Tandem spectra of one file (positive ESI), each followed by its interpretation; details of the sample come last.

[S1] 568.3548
568.352/0.18 <precursor>
551.328/1.00 <C34H48O4P+ (NH3 lost)>
495.265/0.40 <C30H40O4P+ (C4H11N lost)>
439.203/0.46 <C26H32O4P+>
383.140/0.15 <C22H24O4P+>
327.076/0.05 <C18H16O4P+>
Call: Likely formula C34H47O4P ([M+NH4]+, ion C34H51NO4P+). tR 5.7 min.
Structure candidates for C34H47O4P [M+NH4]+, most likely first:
bis(2,4-ditert-butylphenyl) phenyl phosphate, CC(C)(C)c1ccc(OP(=O)(Oc2ccccc2)Oc2ccc(C(C)(C)C)cc2C(C)(C)C)c(C(C)(C)C)c1, p=22%
CC(C)(C)c1ccc(OP(=O)(Oc2ccc(C(C)(C)C)cc2)Oc2ccc(C(C)(C)C)cc2C(C)(C)C)cc1 (in silico), p=12%
other, p=66%

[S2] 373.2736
373.272/1.00 <precursor>
356.333/0.03
356.112/0.11
355.261/0.79 <C24H35O2+ (H2O lost)>
337.257/0.23
319.246/0.09
309.207/0.03
307.242/0.03
213.168/0.04
199.147/0.04 <C15H19+>
195.137/0.04 <C12H19O2+>
183.122/0.04
173.135/0.06
159.118/0.03 <C12H15+>
159.112/0.03
149.130/0.03
135.115/0.05 <C10H15+>
133.103/0.03
119.086/0.03
109.101/0.04 <C8H13+>
95.089/0.03
93.069/0.03
Call: Likely formula C24H36O3 ([M+H]+, ion C24H37O3+). tR 5.3 min.

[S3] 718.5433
577.518/1.00 <C37H69O4+>
184.073/0.15 <C5H15NO4P+>
Call: Tentative composition C39H77NO8P+. tR 6.9 min.

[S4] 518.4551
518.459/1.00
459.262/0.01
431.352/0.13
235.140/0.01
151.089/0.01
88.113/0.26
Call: Ranked ion formulas (unconfirmed): C33H60NO3+ (score 0.51, explains 78%). If right, neutral C33H59NO3, [M+H]+. Under C33H60NO3+: peaks explained: 431.352 C28H47O3+, 88.113 C5H14N+. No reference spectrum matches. tR 5.5 min.

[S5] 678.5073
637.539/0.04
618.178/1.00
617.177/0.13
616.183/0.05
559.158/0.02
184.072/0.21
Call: Composition C36H73NO8P+; not identified further. tR 5.3 min.

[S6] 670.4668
670.467/0.43 <precursor>
653.441/1.00 <C40H61O7+ (NH3 lost)>
533.362/0.06
519.365/0.07 <C31H51O6+>
385.294/0.05 <C22H41O5+>
119.086/0.25 <C9H11+>
Call: Likely formula C40H60O7 ([M+NH4]+, ion C40H64NO7+). tR 5.4 min.
Structure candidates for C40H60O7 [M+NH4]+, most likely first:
CCCCCCCCCCCCCCCCCC(=O)OCC(O)C1OC(c2ccc(C)cc2)OC2COC(c3ccc(C)cc3)OC21, p=30%
CCCCCCCCCCCCCCCCCC(=O)OCC(O)C1OC(c2ccc(C)c(C)c2)OC2COC(c3ccccc3)OC21 (in silico), p=3%
CCCCCCCCCCCCCCCC(=O)OCC(O)C1OC(c2ccc(CC)cc2)OC2COC(c3ccc(CC)cc3)OC21 (in silico), p=3%
other, p=64%

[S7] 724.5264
724.527/1.00 <precursor>
722.215/0.02
706.513/0.05 <C41H73NO6P+ (H2O lost)>
583.509/0.33 <C39H67O3+>
484.283/0.09 <C25H43NO6P+>
438.299/0.02
364.262/0.52
361.274/0.80 <C23H37O3+>
279.268/0.05 <C19H35O+>
269.226/0.03 <C20H29+>
266.284/0.04 <C18H36N+>
203.179/0.04 <C15H23+>
Call: Tentatively the lipid PE O-36:5 (C41H74NO7P, [M+H]+). tR 6.7 min.

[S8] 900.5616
900.562/0.34 <precursor>
883.530/0.23 <C47H80O13P+ (NH3 lost)>
623.501/1.00
Call: Likely formula C47H79O13P ([M+NH4]+, ion C47H83NO13P+). tR 5.3 min.

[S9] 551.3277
551.328/1.00 <precursor>
495.268/0.45 <C30H40O4P+ (C4H8 lost)>
439.204/0.58 <C26H32O4P+>
437.797/0.01
383.141/0.21 <C22H24O4P+>
327.077/0.15 <C18H16O4P+>
Call: [M+H]+ of C34H47O4P; best candidate, uncertain: bis(2,4-ditert-butylphenyl) phenyl phosphate, CC(C)(C)c1ccc(OP(=O)(Oc2ccccc2)Oc2ccc(C(C)(C)C)cc2C(C)(C)C)c(C(C)(C)C)c1. Likely class: Organic phosphoric acids and derivatives. tR 5.7 min.
Structure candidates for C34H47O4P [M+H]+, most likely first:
bis(2,4-ditert-butylphenyl) phenyl phosphate, CC(C)(C)c1ccc(OP(=O)(Oc2ccccc2)Oc2ccc(C(C)(C)C)cc2C(C)(C)C)c(C(C)(C)C)c1, p=55%
other, p=45%

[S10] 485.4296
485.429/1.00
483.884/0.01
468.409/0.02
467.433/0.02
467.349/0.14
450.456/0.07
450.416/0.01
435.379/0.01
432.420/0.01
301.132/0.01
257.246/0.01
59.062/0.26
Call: Composition C28H57N2O4+; not identified further. This ion alone may not settle the call. tR 5.6 min.

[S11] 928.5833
928.583/0.72 <precursor>
911.565/0.18 <C49H84O13P+ (NH3 lost)>
651.534/1.00
Call: Tentatively the lipid PI 40:6 (C49H83O13P, [M+NH4]+). tR 6.0 min.

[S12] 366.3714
366.371/0.11 <precursor>
279.091/0.03
88.113/1.00 <C5H14N+>
Call: Tentative composition C24H48NO+. tR 5.5 min.

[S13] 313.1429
313.144/0.54 <precursor>
269.032/0.08
239.074/0.12
226.981/0.03
205.085/0.44 <C12H13O3+>
149.023/1.00 <C8H5O3+>
123.080/0.02
121.026/0.06
110.057/0.02
91.055/0.81 <C7H7+>
88.115/0.03
65.048/0.02
Call: Likely Benzyl butyl phthalate, CCCCOC(=O)c1ccccc1C(=O)OCc1ccccc1 or a close isomer (C19H20O4, [M+H]+). tR 5.6 min.
Structure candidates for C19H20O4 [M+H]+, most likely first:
Benzyl butyl phthalate, CCCCOC(=O)c1ccccc1C(=O)OCc1ccccc1, p=45%
other, p=55%

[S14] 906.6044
889.584/0.16 <C47H86O13P+ (NH3 lost)>
629.551/1.00 <C41H73O4+>
Call: Tentatively the lipid PI 38:3 (C47H85O13P, [M+NH4]+). tR 6.3 min.

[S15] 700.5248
700.528/1.00 <precursor>
698.283/0.01
682.518/0.02 <C39H73NO6P+ (H2O lost)>
559.505/0.13 <C37H67O3+>
541.492/0.01
537.483/0.01
460.275/0.03
390.277/0.01
364.260/0.21 <C18H39NO4P+>
337.272/0.41 <C21H37O3+>
313.273/0.02 <C19H37O3+>
311.255/0.02
279.272/0.02
266.282/0.01
Call: Tentatively the lipid PE O-34:3 (C39H74NO7P, [M+H]+). tR 6.8 min.

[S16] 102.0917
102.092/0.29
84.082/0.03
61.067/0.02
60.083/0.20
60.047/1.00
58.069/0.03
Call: Tentative composition C5H12NO+. Some main peaks are unassigned, so the spectrum may be mixed. tR 5.5 min.

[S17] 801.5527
801.553/0.73 <precursor>
798.993/0.04
784.526/0.51 <C48H70N3O6+ (NH3 lost)>
728.466/0.13 <C44H62N3O6+ (C4H11N lost)>
672.404/0.03
616.340/0.02
566.360/0.03
560.275/0.02
220.145/0.04 <C12H18N3O+>
219.175/1.00 <C15H23O+>
203.144/0.06 <C14H19O+>
Call: [M+NH4]+ of C48H69N3O6; best candidate, uncertain: Irganox 3114, CC(C)(C)c1cc(Cn2c(=O)n(Cc3cc(C(C)(C)C)c(O)c(C(C)(C)C)c3)c(=O)n(Cc3cc(C(C)(C)C)c(O)c(C(C)(C)C)c3)c2=O)cc(C(C)(C)C)c1O. Likely class: Benzene and substituted derivatives. tR 5.7 min.
Structure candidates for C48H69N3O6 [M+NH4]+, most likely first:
Irganox 3114, CC(C)(C)c1cc(Cn2c(=O)n(Cc3cc(C(C)(C)C)c(O)c(C(C)(C)C)c3)c(=O)n(Cc3cc(C(C)(C)C)c(O)c(C(C)(C)C)c3)c2=O)cc(C(C)(C)C)c1O, p=66%
other, p=34%

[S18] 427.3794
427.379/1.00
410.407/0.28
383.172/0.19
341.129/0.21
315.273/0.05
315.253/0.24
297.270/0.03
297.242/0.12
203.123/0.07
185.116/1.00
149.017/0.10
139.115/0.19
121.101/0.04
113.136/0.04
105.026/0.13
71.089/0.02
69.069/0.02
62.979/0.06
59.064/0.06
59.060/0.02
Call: Composition C26H51O4+; not identified further. This ion alone may not settle the call. tR 5.6 min.

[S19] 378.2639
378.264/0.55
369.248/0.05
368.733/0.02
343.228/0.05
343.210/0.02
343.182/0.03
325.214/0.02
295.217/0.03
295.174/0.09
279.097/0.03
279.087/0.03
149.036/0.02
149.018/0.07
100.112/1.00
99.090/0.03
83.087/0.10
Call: Fragments with one fitting formula: 100.112 C6H14N+, 83.087 C6H11+. No confident formula. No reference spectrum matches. tR 5.3 min.

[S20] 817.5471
817.547/0.85 <precursor>
782.512/0.47 <C48H68N3O6+ (H2O + NH3 lost)>
744.458/0.27 <C44H62N3O7+ (C4H11N lost)>
726.448/0.02
688.397/0.42 <C40H54N3O7+>
632.334/0.34 <C36H46N3O7+>
576.273/0.02
564.344/1.00 <C33H46N3O5+>
508.280/0.03
346.177/0.27 <C18H24N3O4+>
260.165/0.08 <C16H22NO2+>
219.174/0.80 <C15H23O+>
217.159/0.22 <C15H21O+>
179.107/0.02
163.112/0.03
Call: Likely formula C48H69N3O7 ([M+NH4]+, ion C48H73N4O7+). Likely class: Benzene and substituted derivatives. tR 5.3 min.
Structure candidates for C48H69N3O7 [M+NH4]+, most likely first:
CC(C)(C)c1cc(Cn2c(=O)n(Cc3cc(C(C)(C)C)c(O)c(C(C)(C)C)c3)c(=O)n(C(O)c3cc(C(C)(C)C)c(O)c(C(C)(C)C)c3)c2=O)cc(C(C)(C)C)c1O (in silico), p=12%
CC(C)(C)c1cc(Cn2c(=O)n(Cc3cc(C(C)(C)C)c(O)c(C(C)(C)C)c3)c(=O)n(Cc3cc(C(C)(C)C)c(O)c(C(C)(C)CO)c3)c2=O)cc(C(C)(C)C)c1O (in silico), p=4%
other, p=84%

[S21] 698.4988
698.503/0.52 <precursor>
681.471/1.00 <C42H65O7+ (NH3 lost)>
561.404/0.02
413.319/0.03
337.274/0.02
119.086/0.14 <C9H11+>
Call: Tentative composition C42H68NO7+. tR 6.2 min.
Structure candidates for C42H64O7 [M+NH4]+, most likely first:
CCCCCCCCCCCCCCCCCC(=O)OCC(O)C1OC(c2ccc(C)c(C)c2)OC2COC(c3ccc(C)c(C)c3)OC21, p=14%
other, p=86%

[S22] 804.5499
804.551/1.00 <precursor>
801.983/0.01
746.563/0.01
745.479/0.14 <C41H71NaO8P+ (C3H9N lost)>
621.486/0.11
599.504/0.02
413.267/0.01
184.073/0.02
146.981/0.01 <C2H5NaO4P+>
Call: Likely formula C44H80NO8P ([M+Na]+, ion C44H80NNaO8P+). tR 6.0 min.

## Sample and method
Sample origin: Mus musculus
Strain: C57BL/6
Treatment: control diet
Time: 16 weeks of age
Material: plasma
Data set: Metabolomics Workbench ST000676 - GNPS - Effect of high fat diet and streptozotocin treatment on neuropathy
Keywords: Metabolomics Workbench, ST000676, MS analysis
